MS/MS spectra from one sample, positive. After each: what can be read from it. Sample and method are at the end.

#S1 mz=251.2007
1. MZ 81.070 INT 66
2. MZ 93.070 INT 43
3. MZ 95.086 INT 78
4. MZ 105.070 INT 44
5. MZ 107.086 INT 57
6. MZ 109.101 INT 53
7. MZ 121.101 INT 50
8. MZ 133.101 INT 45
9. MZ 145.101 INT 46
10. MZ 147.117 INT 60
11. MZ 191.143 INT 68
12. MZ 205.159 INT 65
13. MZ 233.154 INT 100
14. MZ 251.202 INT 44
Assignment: Composition C16H27O2+; not identified further. Estimated probability 1.00. Elutes at 8.9 min.
Peak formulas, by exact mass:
  81.070 C6H9+
  93.070 C7H9+
  95.086 C7H11+
  105.070 C8H9+
  107.086 C8H11+
  109.101 C8H13+
  121.101 C9H13+
  133.101 C10H13+
  147.117 C11H15+
  191.143 C13H19O+
  205.159 C14H21O+
  251.202 C16H27O2+ precursor

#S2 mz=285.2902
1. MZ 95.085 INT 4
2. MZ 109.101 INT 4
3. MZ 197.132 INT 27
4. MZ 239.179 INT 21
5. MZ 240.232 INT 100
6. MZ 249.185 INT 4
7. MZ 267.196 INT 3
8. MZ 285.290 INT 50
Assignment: Likely N-[3-(Dimethylamino)propyl]dodecanamide, CCCCCCCCCCCC(=O)NCCCN(C)C or a close isomer (C17H36N2O, [M+H]+). Estimated probability 0.76. Elutes at 9.0 min.
Peak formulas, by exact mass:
  95.085 C7H11+
  240.232 C15H30NO+
  285.290 C17H37N2O+ precursor
Ranked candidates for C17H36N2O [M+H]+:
  N-[3-(Dimethylamino)propyl]dodecanamide, CCCCCCCCCCCC(=O)NCCCN(C)C, p=46%
  not listed, p=54%

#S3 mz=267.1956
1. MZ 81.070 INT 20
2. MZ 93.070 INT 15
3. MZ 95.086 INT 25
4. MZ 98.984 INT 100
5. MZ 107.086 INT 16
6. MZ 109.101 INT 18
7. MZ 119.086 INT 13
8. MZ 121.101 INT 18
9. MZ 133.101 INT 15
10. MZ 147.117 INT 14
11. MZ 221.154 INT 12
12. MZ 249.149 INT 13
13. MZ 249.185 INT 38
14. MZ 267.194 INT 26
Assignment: Composition C16H27O3+; not identified further. Estimated probability 1.00. Elutes at 9.0 min.
Peak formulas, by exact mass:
  81.070 C6H9+
  93.070 C7H9+
  95.086 C7H11+
  107.086 C8H11+
  109.101 C8H13+
  119.086 C9H11+
  121.101 C9H13+
  133.101 C10H13+
  147.117 C11H15+
  221.154 C14H21O2+
  249.185 C16H25O2+
  267.194 C16H27O3+ precursor

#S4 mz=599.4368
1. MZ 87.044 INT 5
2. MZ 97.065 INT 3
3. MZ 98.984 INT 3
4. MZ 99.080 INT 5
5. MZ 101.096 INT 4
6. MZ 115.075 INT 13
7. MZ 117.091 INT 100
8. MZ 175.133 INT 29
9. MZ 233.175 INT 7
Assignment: [M+H]+ of C30H62O11; best candidate, uncertain: PPG (10), CC(O)COC(C)COC(C)COC(C)COC(C)COC(C)COC(C)COC(C)COC(C)COC(C)CO. Estimated probability 0.51. Elutes at 9.0 min.
Peak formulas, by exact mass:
  87.044 C4H7O2+
  99.080 C6H11O+
  101.096 C6H13O+
  115.075 C6H11O2+
  117.091 C6H13O2+
  175.133 C9H19O3+
  233.175 C12H25O4+
Ranked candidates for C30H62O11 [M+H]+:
  PPG (10), CC(O)COC(C)COC(C)COC(C)COC(C)COC(C)COC(C)COC(C)COC(C)COC(C)CO, p=51%
  CC(O)COC(C)COC(C)COC(C)COC(C)COCC(C)OCC(C)OCC(C)OCC(C)OCC(C)O, p=9%
  not listed, p=40%

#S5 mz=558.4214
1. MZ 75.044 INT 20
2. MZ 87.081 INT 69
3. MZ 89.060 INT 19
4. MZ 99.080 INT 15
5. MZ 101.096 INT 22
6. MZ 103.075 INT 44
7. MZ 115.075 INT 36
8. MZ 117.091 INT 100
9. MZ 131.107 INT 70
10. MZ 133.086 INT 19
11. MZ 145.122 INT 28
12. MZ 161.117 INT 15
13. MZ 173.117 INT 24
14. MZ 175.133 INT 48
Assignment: Tentative composition C27H60NO10+. This spectrum alone may not be enough to confirm it. Estimated probability 0.81. Elutes at 9.0 min.
Peak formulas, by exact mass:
  75.044 C3H7O2+
  87.081 C5H11O+
  89.060 C4H9O2+
  99.080 C6H11O+
  101.096 C6H13O+
  103.075 C5H11O2+
  115.075 C6H11O2+
  117.091 C6H13O2+
  131.107 C7H15O2+
  133.086 C6H13O3+
  145.122 C8H17O2+
  161.117 C8H17O3+
  173.117 C9H17O3+
  175.133 C9H19O3+
Ranked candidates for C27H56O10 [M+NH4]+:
  PPG (9), CC(O)COC(C)COC(C)COC(C)COC(C)COC(C)COC(C)COC(C)COC(C)CO, p=13%
  not listed, p=87%

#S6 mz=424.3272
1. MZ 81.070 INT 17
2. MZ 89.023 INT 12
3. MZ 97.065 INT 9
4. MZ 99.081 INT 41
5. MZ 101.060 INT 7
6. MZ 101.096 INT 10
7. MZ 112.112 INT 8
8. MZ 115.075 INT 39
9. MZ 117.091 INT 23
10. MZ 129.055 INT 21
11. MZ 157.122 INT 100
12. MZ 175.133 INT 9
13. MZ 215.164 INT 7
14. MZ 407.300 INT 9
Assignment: [M+NH4]+ of C21H42O7; best candidate, uncertain: C=CCOCC(C)OCC(C)OCC(C)OCC(C)OCC(C)OCC(C)O. Likely class: Organooxygen compounds. Estimated probability 0.59. Elutes at 9.1 min.
Peak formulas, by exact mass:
  81.070 C6H9+
  89.023 C3H5O3+
  97.065 C6H9O+
  99.081 C6H11O+
  101.060 C5H9O2+
  101.096 C6H13O+
  115.075 C6H11O2+
  117.091 C6H13O2+
  129.055 C6H9O3+
  157.122 C9H17O2+
  175.133 C9H19O3+
  215.164 C12H23O3+
  407.300 C21H43O7+
Ranked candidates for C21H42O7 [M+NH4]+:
  C=CCOCC(C)OCC(C)OCC(C)OCC(C)OCC(C)OCC(C)O, p=59%
  not listed, p=41%

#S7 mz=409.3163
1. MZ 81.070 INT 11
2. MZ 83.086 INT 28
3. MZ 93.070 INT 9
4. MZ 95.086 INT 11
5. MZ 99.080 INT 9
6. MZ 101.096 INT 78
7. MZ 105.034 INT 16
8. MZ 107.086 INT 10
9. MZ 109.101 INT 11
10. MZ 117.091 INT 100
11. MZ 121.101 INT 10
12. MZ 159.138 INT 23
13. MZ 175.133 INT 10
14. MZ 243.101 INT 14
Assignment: Likely formula C21H44O7 ([M+H]+, ion C21H45O7+). Likely class: Organooxygen compounds. Estimated probability 0.88. Elutes at 9.2 min.
Peak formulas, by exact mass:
  81.070 C6H9+
  83.086 C6H11+
  93.070 C7H9+
  95.086 C7H11+
  99.080 C6H11O+
  101.096 C6H13O+
  105.034 C7H5O+
  107.086 C8H11+
  109.101 C8H13+
  117.091 C6H13O2+
  121.101 C9H13+
  159.138 C9H19O2+
  175.133 C9H19O3+

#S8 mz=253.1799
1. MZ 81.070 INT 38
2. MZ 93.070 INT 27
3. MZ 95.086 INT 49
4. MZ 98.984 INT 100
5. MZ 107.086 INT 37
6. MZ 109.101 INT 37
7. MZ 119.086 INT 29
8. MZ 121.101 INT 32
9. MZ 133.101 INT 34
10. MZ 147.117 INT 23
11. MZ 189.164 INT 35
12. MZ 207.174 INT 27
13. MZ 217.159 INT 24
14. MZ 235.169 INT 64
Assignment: Composition C15H25O3+; not identified further. Estimated probability 1.00. Elutes at 9.4 min.
Peak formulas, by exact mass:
  81.070 C6H9+
  93.070 C7H9+
  95.086 C7H11+
  107.086 C8H11+
  109.101 C8H13+
  119.086 C9H11+
  121.101 C9H13+
  133.101 C10H13+
  147.117 C11H15+
  189.164 C14H21+
  207.174 C14H23O+
  217.159 C15H21O+
  235.169 C15H23O2+

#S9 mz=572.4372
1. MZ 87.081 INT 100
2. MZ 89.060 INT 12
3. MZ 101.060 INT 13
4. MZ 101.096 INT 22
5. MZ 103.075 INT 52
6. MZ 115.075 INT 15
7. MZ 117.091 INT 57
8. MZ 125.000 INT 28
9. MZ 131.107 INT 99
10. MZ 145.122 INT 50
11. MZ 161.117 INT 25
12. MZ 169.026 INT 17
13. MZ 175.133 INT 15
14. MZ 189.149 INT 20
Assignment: Likely formula C28H58O10 ([M+NH4]+, ion C28H62NO10+). A better scan would help confirm this. Estimated probability 0.89. Elutes at 9.7 min.
Peak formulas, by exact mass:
  87.081 C5H11O+
  89.060 C4H9O2+
  101.060 C5H9O2+
  101.096 C6H13O+
  103.075 C5H11O2+
  115.075 C6H11O2+
  117.091 C6H13O2+
  131.107 C7H15O2+
  145.122 C8H17O2+
  161.117 C8H17O3+
  175.133 C9H19O3+
  189.149 C10H21O3+
Ranked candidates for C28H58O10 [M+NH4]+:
  COCC(C)OCC(C)OCC(C)OCC(C)OCC(C)OCC(C)OCC(C)OCC(C)OCC(C)O, p=20%
  COC(C)COC(C)COC(C)COC(C)COC(C)COC(C)COC(C)COC(C)COC(C)CO, p=7%
  not listed, p=73%

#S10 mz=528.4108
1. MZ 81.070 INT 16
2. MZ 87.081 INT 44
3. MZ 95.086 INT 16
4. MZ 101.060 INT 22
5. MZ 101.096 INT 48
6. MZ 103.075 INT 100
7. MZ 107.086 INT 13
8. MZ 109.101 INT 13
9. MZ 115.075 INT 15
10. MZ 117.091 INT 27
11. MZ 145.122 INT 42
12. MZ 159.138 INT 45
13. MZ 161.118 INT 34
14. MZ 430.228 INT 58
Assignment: Likely formula C26H54O9 ([M+NH4]+, ion C26H58NO9+). A better scan would help confirm this. Estimated probability 0.88. Elutes at 9.8 min.
Peak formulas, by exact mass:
  81.070 C6H9+
  87.081 C5H11O+
  95.086 C7H11+
  101.060 C5H9O2+
  101.096 C6H13O+
  103.075 C5H11O2+
  107.086 C8H11+
  109.101 C8H13+
  115.075 C6H11O2+
  117.091 C6H13O2+
  145.122 C8H17O2+
  159.138 C9H19O2+
  161.118 C8H17O3+

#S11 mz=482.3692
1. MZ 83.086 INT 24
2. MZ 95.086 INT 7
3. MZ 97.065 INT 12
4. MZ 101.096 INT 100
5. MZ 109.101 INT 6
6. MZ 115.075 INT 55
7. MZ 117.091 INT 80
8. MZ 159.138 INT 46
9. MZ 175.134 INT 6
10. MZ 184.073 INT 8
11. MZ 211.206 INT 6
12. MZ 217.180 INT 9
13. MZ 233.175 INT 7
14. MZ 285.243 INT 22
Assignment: Tentative composition C24H52NO8+. Estimated probability 0.56. Elutes at 10.0 min.
Peak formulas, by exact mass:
  83.086 C6H11+
  95.086 C7H11+
  97.065 C6H9O+
  101.096 C6H13O+
  109.101 C8H13+
  115.075 C6H11O2+
  117.091 C6H13O2+
  159.138 C9H19O2+
  175.134 C9H19O3+
  211.206 C14H27O+
  217.180 C12H25O3+
  233.175 C12H25O4+

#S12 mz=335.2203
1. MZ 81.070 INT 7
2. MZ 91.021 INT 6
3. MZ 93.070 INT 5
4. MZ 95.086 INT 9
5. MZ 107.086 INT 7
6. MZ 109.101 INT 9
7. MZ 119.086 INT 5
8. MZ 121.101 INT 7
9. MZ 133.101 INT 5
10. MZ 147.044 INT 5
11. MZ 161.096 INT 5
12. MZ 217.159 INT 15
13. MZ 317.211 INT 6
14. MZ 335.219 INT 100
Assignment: Small ions: 133.101 C10H13+, 121.101 C9H13+, 119.086 C9H11+, 109.101 C8H13+, 107.086 C8H11+, 95.086 C7H11+, 93.070 C7H9+, 81.070 C6H9+. Elutes at 10.0 min.

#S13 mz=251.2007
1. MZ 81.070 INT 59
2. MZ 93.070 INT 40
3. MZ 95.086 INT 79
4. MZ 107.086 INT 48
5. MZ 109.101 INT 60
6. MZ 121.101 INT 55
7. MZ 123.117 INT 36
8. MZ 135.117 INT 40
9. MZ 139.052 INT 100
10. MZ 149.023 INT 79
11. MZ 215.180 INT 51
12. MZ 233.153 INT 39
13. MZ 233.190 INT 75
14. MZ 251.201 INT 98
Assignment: Composition C16H27O2+; not identified further. Estimated probability 0.99. Elutes at 10.1 min.
Peak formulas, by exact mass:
  81.070 C6H9+
  93.070 C7H9+
  95.086 C7H11+
  107.086 C8H11+
  109.101 C8H13+
  121.101 C9H13+
  123.117 C9H15+
  135.117 C10H15+
  215.180 C16H23+
  233.190 C16H25O+
  251.201 C16H27O2+ precursor

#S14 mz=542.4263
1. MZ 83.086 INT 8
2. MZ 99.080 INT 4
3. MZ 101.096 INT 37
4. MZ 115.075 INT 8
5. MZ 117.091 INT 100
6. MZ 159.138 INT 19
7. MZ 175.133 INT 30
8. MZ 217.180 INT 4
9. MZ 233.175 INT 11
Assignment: Likely formula C27H56O9 ([M+NH4]+, ion C27H60NO9+). Estimated probability 0.85. Elutes at 10.1 min.
Peak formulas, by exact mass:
  83.086 C6H11+
  99.080 C6H11O+
  101.096 C6H13O+
  115.075 C6H11O2+
  117.091 C6H13O2+
  159.138 C9H19O2+
  175.133 C9H19O3+
  217.180 C12H25O3+
  233.175 C12H25O4+
Ranked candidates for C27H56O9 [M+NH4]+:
  CCCOC(C)COC(C)COC(C)COC(C)COC(C)COC(C)COC(C)COC(C)CO, p=18%
  CC(O)COC(C)COC(C)COC(C)COC(C)COC(C)COC(C)COC(C)COC(C)C (in silico), p=15%
  not listed, p=67%

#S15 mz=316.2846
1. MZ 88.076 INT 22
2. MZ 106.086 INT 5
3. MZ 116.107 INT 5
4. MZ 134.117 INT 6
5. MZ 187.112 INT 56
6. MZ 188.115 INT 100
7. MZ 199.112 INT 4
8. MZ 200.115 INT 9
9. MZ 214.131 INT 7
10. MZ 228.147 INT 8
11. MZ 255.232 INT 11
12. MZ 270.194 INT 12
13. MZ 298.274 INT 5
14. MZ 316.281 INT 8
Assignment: Composition C18H38NO3+; not identified further. A better scan would help confirm this. Much of the strong signal is not assigned to this ion. Elutes at 10.2 min.

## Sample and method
Source given for the study: environmental samples
Mass spectrometer: Q Exactive
Material: aerosol filter extract
Study: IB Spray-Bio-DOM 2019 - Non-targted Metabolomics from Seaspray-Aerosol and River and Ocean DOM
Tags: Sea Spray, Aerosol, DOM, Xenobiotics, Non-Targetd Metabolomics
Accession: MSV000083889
